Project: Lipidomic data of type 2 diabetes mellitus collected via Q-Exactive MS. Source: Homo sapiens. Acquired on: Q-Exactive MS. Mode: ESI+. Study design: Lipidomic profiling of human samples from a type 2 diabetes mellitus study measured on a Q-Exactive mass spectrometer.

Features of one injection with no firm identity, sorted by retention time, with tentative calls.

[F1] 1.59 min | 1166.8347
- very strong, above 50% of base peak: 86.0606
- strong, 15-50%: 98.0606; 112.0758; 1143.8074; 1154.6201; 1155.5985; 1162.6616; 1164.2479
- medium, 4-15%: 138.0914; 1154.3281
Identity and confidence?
Small ions: 138.0914 C8H12NO+, 112.0758 C6H10NO+, 98.0606 C5H8NO+, 86.0606 C4H8NO+. No formula scored well. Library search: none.

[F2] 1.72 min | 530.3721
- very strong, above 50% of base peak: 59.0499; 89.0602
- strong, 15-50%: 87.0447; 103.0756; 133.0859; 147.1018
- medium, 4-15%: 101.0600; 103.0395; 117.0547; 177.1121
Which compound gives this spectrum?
Small ions: 147.1018 C7H15O3+, 133.0859 C6H13O3+, 117.0547 C5H9O3+, 103.0756 C5H11O2+, 103.0395 C4H7O3+, 101.0600 C5H9O2+, 89.0602 C4H9O2+, 87.0447 C4H7O2+. Often a marker: 133.0859 (polyethylene glycol unit), 89.0602 (polyethylene glycol unit); isomers are possible. No formula scored well. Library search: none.

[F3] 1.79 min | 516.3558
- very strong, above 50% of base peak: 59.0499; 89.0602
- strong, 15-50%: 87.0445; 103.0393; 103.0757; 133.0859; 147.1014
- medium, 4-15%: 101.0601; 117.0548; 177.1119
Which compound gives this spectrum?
Small ions: 133.0859 C6H13O3+, 117.0548 C5H9O3+, 103.0757 C5H11O2+, 103.0393 C4H7O3+, 101.0601 C5H9O2+, 89.0602 C4H9O2+, 87.0445 C4H7O2+. Often a marker: 133.0859 (polyethylene glycol unit), 89.0602 (polyethylene glycol unit); isomers are possible. No formula scored well. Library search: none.

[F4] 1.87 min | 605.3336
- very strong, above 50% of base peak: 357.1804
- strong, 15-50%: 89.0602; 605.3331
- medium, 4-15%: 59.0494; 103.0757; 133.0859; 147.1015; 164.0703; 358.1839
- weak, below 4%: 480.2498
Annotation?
Small ions: 133.0859 C6H13O3+, 103.0757 C5H11O2+, 89.0602 C4H9O2+, 59.0494 C3H7O+. Often a marker: 89.0602 (polyethylene glycol unit); isomers are possible. No formula scored well. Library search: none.

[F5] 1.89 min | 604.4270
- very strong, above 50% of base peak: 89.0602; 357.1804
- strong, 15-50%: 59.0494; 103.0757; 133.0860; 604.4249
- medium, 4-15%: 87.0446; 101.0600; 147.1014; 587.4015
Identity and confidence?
Ion C28H62NO12+, likely [M+NH4]+ of C28H58O12; structure open.
Annotated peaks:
604.4249 = C28H62NO12+ precursor
587.4015 = C28H59O12+ (NH3 lost)
147.1014 = C7H15O3+
133.0860 = C6H13O3+
103.0757 = C5H11O2+
101.0600 = C5H9O2+
89.0602 = C4H9O2+
87.0446 = C4H7O2+
59.0494 = C3H7O+

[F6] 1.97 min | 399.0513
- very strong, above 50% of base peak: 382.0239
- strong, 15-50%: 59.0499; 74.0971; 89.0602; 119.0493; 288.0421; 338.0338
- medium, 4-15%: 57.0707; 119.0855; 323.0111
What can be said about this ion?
Small ions: 119.0855 C9H11+, 89.0602 C4H9O2+, 74.0971 C4H12N+. Often a marker: 89.0602 (polyethylene glycol unit); isomers are possible. No formula scored well. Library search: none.

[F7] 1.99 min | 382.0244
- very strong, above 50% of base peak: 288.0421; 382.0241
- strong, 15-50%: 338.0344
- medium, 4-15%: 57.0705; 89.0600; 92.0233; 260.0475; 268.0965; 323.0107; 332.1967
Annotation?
Small ions: 89.0600 C4H9O2+, 57.0705 C4H9+. No formula scored well. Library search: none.

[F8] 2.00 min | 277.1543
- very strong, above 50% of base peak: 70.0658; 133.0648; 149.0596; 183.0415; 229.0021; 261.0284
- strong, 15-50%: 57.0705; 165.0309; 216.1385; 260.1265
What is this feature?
Composition C15H21N2O3+; not identified further.
Annotated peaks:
216.1385 = C14H18NO+ (CH3NO2 lost)
165.0309 = C7H5N2O3+
149.0596 = C9H9O2+
133.0648 = C9H9O+
70.0658 = C4H8N+
57.0705 = C4H9+
